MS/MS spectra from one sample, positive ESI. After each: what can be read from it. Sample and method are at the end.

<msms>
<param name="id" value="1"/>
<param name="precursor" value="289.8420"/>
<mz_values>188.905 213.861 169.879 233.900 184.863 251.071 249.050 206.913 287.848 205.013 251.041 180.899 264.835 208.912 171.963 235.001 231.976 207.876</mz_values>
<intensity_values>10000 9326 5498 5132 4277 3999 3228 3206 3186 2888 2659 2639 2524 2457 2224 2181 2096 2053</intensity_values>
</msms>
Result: Reads as inorganic or metal-containing ion. Estimated probability 0.65. It comes off at 528 s.

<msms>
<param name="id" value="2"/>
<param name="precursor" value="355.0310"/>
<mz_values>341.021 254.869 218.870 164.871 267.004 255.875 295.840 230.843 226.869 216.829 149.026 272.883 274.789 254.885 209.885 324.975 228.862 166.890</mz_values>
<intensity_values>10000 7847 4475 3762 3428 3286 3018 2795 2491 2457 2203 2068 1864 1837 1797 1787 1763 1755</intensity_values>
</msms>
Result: Reads as inorganic or metal-containing ion. Estimated probability 0.65. It comes off at 529 s.

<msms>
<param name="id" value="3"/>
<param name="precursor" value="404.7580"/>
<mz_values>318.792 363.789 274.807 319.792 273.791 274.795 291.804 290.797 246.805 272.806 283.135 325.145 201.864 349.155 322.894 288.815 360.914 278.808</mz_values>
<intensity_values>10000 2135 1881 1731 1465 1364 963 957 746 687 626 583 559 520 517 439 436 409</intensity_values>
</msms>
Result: Reads as inorganic or metal-containing ion. Estimated probability 0.65. It comes off at 529 s.

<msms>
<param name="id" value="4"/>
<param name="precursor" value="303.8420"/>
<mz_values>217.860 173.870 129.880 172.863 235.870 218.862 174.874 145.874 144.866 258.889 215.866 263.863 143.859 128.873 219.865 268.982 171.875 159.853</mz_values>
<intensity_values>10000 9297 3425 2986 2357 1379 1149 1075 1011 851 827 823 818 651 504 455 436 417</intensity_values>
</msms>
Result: Reads as inorganic or metal-containing ion. Estimated probability 0.80. It comes off at 530 s.

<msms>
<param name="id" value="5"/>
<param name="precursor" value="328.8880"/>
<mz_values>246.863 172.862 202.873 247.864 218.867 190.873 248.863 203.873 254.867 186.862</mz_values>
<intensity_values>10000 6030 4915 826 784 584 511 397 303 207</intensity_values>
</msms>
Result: Reads as inorganic or metal-containing ion. Estimated probability 0.80. It comes off at 530 s.

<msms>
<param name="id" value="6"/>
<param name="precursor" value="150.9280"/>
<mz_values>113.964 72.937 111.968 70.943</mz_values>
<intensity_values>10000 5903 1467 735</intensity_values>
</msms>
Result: Reads as inorganic or metal-containing ion. Estimated probability 0.80. It comes off at 531 s.

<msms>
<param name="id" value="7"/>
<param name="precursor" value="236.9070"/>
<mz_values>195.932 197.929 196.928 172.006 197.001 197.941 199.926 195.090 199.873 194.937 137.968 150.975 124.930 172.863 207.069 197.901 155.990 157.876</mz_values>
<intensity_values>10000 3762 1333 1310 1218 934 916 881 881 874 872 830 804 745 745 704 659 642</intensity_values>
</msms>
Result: Reads as inorganic or metal-containing ion. Estimated probability 0.65. It comes off at 534 s.

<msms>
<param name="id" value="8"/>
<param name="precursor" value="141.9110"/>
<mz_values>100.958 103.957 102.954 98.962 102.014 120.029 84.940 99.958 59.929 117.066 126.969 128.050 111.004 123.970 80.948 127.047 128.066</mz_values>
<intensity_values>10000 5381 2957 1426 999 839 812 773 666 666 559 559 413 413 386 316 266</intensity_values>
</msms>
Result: Reads as inorganic or metal-containing ion. Estimated probability 0.80. It comes off at 537 s.

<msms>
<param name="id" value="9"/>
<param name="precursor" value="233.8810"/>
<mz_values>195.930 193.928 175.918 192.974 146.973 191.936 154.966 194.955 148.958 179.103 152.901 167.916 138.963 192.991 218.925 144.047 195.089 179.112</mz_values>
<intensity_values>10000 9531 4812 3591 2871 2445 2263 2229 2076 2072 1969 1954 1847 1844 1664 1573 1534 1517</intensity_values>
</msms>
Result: Reads as inorganic or metal-containing ion. Estimated probability 0.65. It comes off at 539 s.

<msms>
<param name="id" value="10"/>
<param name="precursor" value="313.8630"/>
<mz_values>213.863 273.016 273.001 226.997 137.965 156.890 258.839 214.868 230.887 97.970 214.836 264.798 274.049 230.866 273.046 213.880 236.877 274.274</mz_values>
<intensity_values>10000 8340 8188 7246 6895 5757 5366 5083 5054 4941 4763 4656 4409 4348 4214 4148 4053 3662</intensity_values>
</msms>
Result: Reads as inorganic or metal-containing ion. Estimated probability 0.65. It comes off at 540 s.

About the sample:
Sample origin: Lecanicillium psalliotae
Instrument: Xevo TQ MS
Sample metadata: strain: H35; medium: oats
Data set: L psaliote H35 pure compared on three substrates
